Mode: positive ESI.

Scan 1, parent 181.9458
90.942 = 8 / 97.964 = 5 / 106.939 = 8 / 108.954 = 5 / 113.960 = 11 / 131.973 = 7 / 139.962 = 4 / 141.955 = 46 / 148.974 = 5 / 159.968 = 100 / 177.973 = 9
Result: Likely inorganic or metal-containing ion. Observed at 63 s.

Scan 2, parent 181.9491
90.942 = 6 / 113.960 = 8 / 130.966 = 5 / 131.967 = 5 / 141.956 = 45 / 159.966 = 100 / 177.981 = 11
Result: Likely inorganic or metal-containing ion. Observed at 64 s.

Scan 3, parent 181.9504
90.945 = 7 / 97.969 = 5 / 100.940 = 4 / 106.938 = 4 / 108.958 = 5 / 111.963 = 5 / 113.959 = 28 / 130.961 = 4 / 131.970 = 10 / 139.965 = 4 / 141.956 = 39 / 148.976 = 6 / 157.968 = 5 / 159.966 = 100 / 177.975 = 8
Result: Likely inorganic or metal-containing ion. Observed at 71 s.

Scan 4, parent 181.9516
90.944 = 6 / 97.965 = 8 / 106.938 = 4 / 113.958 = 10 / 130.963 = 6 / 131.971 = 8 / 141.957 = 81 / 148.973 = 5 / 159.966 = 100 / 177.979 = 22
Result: Likely inorganic or metal-containing ion. Observed at 77 s.

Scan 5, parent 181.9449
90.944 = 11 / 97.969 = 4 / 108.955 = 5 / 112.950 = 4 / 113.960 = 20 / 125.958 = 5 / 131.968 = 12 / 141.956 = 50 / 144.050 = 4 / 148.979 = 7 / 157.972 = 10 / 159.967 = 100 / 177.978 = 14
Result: Likely inorganic or metal-containing ion. Observed at 59 s.

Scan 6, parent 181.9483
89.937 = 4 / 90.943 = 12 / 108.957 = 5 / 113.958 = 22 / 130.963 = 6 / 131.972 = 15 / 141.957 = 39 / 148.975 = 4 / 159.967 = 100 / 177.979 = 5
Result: Likely inorganic or metal-containing ion. Observed at 50 s.

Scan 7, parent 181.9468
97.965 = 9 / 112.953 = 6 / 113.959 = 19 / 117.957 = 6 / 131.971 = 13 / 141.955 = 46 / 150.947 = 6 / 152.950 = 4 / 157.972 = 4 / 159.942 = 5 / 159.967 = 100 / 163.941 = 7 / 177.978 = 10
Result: Likely inorganic or metal-containing ion. Observed at 55 s.

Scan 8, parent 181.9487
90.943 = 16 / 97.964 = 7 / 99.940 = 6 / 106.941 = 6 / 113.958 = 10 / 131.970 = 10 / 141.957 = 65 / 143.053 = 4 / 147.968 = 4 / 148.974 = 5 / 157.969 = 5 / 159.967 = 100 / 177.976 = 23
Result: Likely inorganic or metal-containing ion. Observed at 107 s.

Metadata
Species: Homo sapiens
Mass spectrometer: maXis
Run type: standard
Title: DrugMetabolism
MassIVE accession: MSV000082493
